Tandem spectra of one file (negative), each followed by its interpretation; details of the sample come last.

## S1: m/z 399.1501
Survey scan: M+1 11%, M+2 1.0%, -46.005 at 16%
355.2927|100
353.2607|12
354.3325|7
Best ion formula, uncertain: C15H27O12-. A better scan would help confirm this. Much of the strong signal is not assigned to this ion. RT = 28.2 min CE 35.

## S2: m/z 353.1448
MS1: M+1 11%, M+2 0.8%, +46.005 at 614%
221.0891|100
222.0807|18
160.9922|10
Best ion formula, uncertain: C14H25O10-. Another ion of the same compound would help confirm this. RT = 28.2 min CE 35.

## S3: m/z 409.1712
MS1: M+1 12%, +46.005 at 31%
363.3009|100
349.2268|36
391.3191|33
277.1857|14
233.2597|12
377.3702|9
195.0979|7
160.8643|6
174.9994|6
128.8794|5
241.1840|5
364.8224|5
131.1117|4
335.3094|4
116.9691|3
The ion is C17H29O11-. A better scan would help confirm this. Much of the strong signal is not assigned to this ion. RT = 28.3 min CE 35.

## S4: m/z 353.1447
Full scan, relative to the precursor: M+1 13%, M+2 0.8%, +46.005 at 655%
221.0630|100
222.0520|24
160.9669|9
Best ion formula, uncertain: C14H25O10-. Another ion of the same compound would help confirm this. Much of the strong signal is not assigned to this ion. RT = 28.2 min CE 35.

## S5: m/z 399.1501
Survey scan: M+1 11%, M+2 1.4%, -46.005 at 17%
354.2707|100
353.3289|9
Best ion formula, uncertain: C15H27O12-. A better scan would help confirm this. Much of the strong signal is not assigned to this ion. RT = 28.3 min CE 35.

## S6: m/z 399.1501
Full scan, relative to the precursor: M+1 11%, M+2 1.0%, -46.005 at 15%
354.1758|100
Best ion formula, uncertain: C15H27O12-. Another ion of the same compound would help confirm this. Much of the strong signal is not assigned to this ion. RT = 28.0 min CE 35.

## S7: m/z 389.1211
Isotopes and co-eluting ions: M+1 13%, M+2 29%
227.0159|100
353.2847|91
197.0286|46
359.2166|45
Best ion formula, uncertain: C14H26ClO10-. Another ion of the same compound would help confirm this. RT = 28.0 min CE 35.

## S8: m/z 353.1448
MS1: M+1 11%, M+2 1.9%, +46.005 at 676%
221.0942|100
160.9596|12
Best ion formula, uncertain: C14H25O10-. A better scan would help confirm this. Much of the strong signal is not assigned to this ion. RT = 28.0 min CE 35.

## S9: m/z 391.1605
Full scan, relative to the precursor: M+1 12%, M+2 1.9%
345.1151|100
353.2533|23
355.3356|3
Best ion formula, uncertain: C17H27O10-. Another ion of the same compound would help confirm this. Much of the strong signal is not assigned to this ion. RT = 28.3 min CE 35.

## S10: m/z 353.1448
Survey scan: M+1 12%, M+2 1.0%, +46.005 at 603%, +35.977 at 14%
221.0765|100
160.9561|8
Best ion formula, uncertain: C14H25O10-. Another ion of the same compound would help confirm this. Much of the strong signal is not assigned to this ion. RT = 28.3 min CE 35.

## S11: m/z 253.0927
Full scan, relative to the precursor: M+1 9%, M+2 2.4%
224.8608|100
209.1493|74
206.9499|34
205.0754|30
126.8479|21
Best ion formula, uncertain: C9H17O8-. A better scan would help confirm this. Much of the strong signal is not assigned to this ion. RT = 28.0 min CE 35.

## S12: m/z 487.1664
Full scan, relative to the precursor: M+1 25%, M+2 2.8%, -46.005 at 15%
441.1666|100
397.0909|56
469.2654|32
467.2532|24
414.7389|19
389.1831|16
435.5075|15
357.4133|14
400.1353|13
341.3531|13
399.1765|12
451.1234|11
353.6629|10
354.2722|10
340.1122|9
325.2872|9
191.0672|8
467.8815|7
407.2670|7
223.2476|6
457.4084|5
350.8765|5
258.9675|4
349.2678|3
Best ion formula, uncertain: C18H31O15-. Another ion of the same compound would help confirm this. Much of the strong signal is not assigned to this ion. RT = 28.0 min CE 35.

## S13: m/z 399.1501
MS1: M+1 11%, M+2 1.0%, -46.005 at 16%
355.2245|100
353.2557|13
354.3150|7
Best ion formula, uncertain: C15H27O12-. A better scan would help confirm this. Much of the strong signal is not assigned to this ion. RT = 28.1 min CE 35.

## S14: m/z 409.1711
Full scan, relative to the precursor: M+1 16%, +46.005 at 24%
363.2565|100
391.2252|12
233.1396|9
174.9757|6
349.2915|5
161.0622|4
The ion is C17H29O11-. A better scan would help confirm this. Much of the strong signal is not assigned to this ion. RT = 28.3 min CE 35.

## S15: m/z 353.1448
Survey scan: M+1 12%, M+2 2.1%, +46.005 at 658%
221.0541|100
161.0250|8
Best ion formula, uncertain: C14H25O10-. A better scan would help confirm this. Much of the strong signal is not assigned to this ion. RT = 28.0 min CE 35.

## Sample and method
Listed for the study as a whole: Petroselinum crispum, blank sample
Acquired on: LTQ-FT (Thermo Fisher Scientific)
Sample metadata: cultivar: Paramount; tissue: shoot; treatment: cultivation shelf grown; organism: Petroselinum crispum
Data set: LC-MS analysis of parsley
